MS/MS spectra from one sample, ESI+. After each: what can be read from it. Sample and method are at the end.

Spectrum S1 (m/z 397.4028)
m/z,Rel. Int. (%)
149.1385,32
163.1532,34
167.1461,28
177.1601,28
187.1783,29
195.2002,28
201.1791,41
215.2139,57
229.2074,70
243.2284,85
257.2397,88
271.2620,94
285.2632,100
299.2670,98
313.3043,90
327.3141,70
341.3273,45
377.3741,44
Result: Ion formula probably C26H53O2+. Some main peaks are unassigned, so the spectrum may be mixed. RT = 22.9 min

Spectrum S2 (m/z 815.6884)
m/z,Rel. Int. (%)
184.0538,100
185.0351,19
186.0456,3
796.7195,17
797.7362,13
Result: Ion formula probably C47H94N2O6P+. The selected precursor is its M+2 isotope peak. RT = 23.0 min

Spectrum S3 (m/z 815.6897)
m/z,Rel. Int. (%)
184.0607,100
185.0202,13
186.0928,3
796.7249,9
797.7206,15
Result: Ion formula probably C47H94N2O6P+. The selected precursor is its M+2 isotope peak. RT = 23.3 min

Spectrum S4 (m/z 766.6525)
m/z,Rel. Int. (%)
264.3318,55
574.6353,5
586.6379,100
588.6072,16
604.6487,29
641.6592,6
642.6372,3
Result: Composition C46H88NO7+; not identified further. A better scan would help confirm this. RT = 23.4 min

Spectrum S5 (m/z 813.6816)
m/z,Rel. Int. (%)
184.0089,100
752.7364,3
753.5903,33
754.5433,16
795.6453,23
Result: Composition C47H94N2O6P+; not identified further. A better scan would help confirm this. RT = 23.4 min

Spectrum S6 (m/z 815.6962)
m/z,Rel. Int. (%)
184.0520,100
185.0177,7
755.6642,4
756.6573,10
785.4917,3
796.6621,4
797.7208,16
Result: A weak lead: SM 42:1;O2, C47H95N2O6P, [M+H]+. RT = 23.5 min

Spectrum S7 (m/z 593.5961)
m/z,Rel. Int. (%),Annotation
309.3268,28,C20H41N2+
310.3102,100,C20H40NO+
311.3138,16,
327.3368,49,C20H43N2O+
328.3402,8,
593.5984,2,C38H77N2O2+ precursor
Result: [M+H]+ of C38H76N2O2; probably CCCCCCCCCCCCCCCCCC(=O)NCCNC(=O)CCCCCCCCCCCCCCCCC or a near isomer. Class: Fatty Acyls. RT = 23.7 min.
Chance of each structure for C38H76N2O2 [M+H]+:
- CCCCCCCCCCCCCCCCCC(=O)NCCNC(=O)CCCCCCCCCCCCCCCCC 0.75
- something else 0.25

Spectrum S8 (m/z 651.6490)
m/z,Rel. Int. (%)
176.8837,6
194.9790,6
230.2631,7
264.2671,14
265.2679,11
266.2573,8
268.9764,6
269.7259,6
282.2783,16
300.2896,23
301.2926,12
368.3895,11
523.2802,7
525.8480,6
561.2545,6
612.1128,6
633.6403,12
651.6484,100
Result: Reads as inorganic or metal-containing ion. A better scan would help confirm this. RT = 23.8 min

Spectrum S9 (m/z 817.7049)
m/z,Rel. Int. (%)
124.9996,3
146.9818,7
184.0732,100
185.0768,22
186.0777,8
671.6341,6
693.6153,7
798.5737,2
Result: Ion formula probably C47H96N2O6P+. The selected precursor is its M+2 isotope peak. RT = 23.9 min

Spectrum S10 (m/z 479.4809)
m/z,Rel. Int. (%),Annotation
95.0853,67,C7H11+
97.1010,44,C7H13+
103.0753,14,C5H11O2+
109.1012,49,C8H13+
111.1168,26,C8H15+
121.1012,14,C9H13+
123.1169,31,C9H15+
125.0962,13,C8H13O+
135.1171,18,C10H15+
137.1327,15,C10H17+
139.1119,17,C9H15O+
149.1326,18,C11H17+
153.1275,15,C10H17O+
163.1483,14,C12H19+
167.1432,11,C11H19O+
425.4361,98,C28H57O2+ loss of C4H6
426.4392,29,
479.4829,100,C32H63O2+ precursor
Result: Ion formula probably C32H63O2+. RT = 24.1 min

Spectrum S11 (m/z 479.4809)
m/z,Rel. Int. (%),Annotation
387.4554,5,
389.4567,3,
405.4559,16,
406.4278,3,
407.4468,3,
425.4720,100,C29H61O+ loss of C3H2O
426.2629,20,
Result: Ion formula probably C32H63O2+. This ion alone may not settle the call. RT = 24.1 min

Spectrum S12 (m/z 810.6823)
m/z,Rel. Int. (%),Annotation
264.2657,4,
474.3649,3,
618.6633,6,
630.6299,100,
632.5845,14,C37H78NO6+ loss of C11H14O2
648.5981,31,
Result: Ion C48H92NO8+, likely [M+H]+ of C48H91NO8; structure open. Class: Sphingolipids. A better scan would help confirm this. RT = 24.1 min

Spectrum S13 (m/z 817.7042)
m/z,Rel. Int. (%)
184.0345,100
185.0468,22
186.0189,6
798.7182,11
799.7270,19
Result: Composition C47H96N2O6P+; not identified further. The selected precursor is its M+2 isotope peak. RT = 24.1 min

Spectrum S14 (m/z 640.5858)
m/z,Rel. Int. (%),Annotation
133.0862,6,
163.7940,6,
255.2328,12,C16H31O2+
264.2671,18,
266.2852,11,C18H36N+
282.2792,13,C18H36NO+
283.2629,64,C18H35O2+
284.2959,10,C18H38NO+
292.2992,12,C20H38N+
300.2891,7,C18H38NO2+
311.2932,28,C20H39O2+
318.2979,7,
358.7029,5,
487.0463,7,
581.2974,7,
604.6037,10,
622.6131,100,
640.5862,67,C39H78NO5+ precursor
Result: Ion formula probably C39H78NO5+. A better scan would help confirm this. RT = 24.2 min

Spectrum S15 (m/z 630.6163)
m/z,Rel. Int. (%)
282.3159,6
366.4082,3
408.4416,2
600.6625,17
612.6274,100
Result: Composition C42H80NO2+; not identified further. A better scan would help confirm this. Some main peaks are unassigned, so the spectrum may be mixed. RT = 24.3 min

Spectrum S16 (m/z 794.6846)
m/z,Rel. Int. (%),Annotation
264.3105,56,
368.4036,3,
602.6326,4,
614.5833,100,
615.2686,2,
616.5929,16,C45H76+•
632.6165,29,
669.6345,5,
670.5979,3,
Result: Ion C48H92NO7+, likely [M+H-H2O]+ of C48H93NO8; structure open. Class: Sphingolipids. A better scan would help confirm this. RT = 24.3 min

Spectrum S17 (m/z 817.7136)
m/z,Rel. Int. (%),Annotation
184.0368,71,C4H11NO5P+
184.9938,3,
758.5922,24,
799.7027,10,C47H96N2O5P+ loss of H2O
817.7183,100,C47H98N2O6P+ precursor
Result: Ion C47H98N2O6P+, likely [M+H]+ of C47H97N2O6P; structure open. Class: Sphingolipids. A better scan would help confirm this. RT = 24.4 min

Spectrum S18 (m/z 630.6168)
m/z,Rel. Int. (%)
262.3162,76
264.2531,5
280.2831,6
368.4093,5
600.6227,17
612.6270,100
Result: Composition C42H80NO2+; not identified further. A better scan would help confirm this. Some main peaks are unassigned, so the spectrum may be mixed. RT = 24.4 min

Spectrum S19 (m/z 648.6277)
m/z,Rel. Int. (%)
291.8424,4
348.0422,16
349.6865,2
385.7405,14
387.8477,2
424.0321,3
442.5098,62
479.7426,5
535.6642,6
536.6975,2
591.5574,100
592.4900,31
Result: Composition C42H82NO3+; not identified further. A better scan would help confirm this. RT = 24.5 min

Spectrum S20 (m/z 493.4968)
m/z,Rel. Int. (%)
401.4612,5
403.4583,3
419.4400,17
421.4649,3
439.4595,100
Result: Ion formula probably C33H65O2+. A better scan would help confirm this. RT = 24.6 min

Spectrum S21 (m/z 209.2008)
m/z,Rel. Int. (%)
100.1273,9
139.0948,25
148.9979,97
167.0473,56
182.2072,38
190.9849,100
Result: Composition C13H25N2+; not identified further. A better scan would help confirm this. Some main peaks are unassigned, so the spectrum may be mixed. RT = 24.6 min

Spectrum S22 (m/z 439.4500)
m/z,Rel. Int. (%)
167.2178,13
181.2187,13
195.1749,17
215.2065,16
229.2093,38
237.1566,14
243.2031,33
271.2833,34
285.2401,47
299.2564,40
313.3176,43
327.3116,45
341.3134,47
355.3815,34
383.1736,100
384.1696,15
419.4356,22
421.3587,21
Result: Composition C29H59O2+; not identified further. A better scan would help confirm this. Some main peaks are unassigned, so the spectrum may be mixed. RT = 24.7 min

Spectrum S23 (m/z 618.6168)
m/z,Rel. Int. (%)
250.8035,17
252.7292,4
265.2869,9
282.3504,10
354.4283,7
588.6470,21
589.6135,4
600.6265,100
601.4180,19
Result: Ion formula probably C41H80NO2+. A better scan would help confirm this. Some main peaks are unassigned, so the spectrum may be mixed. RT = 24.7 min

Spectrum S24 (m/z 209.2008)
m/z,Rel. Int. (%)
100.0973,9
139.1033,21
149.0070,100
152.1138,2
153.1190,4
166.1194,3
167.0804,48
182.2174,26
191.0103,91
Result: Composition C13H25N2+; not identified further. A better scan would help confirm this. Some main peaks are unassigned, so the spectrum may be mixed. RT = 24.9 min

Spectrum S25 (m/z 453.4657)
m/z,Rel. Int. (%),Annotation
95.0852,30,C7H11+
97.1009,39,C7H13+
103.0752,50,C5H11O2+
109.1011,20,C8H13+
111.1167,17,C8H15+
117.0909,22,C6H13O2+
121.1011,28,C9H13+
125.0960,25,C8H13O+
135.1169,37,C10H15+
139.1118,32,C9H15O+
149.1324,32,C11H17+
153.1273,27,C10H17O+
163.1481,25,C12H19+
167.1431,19,C11H19O+
229.2161,19,C14H29O2+
243.2318,18,C15H31O2+
257.2474,17,C16H33O2+ loss of C14H28
453.4664,100,C30H61O2+ precursor
Result: Ion formula probably C30H61O2+. Class: Fatty Acyls. RT = 25.1 min

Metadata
Source: Homo sapiens
Method: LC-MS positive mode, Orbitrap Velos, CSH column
Extract: modified Folch chloroform/methanol
Material: plasma
Project: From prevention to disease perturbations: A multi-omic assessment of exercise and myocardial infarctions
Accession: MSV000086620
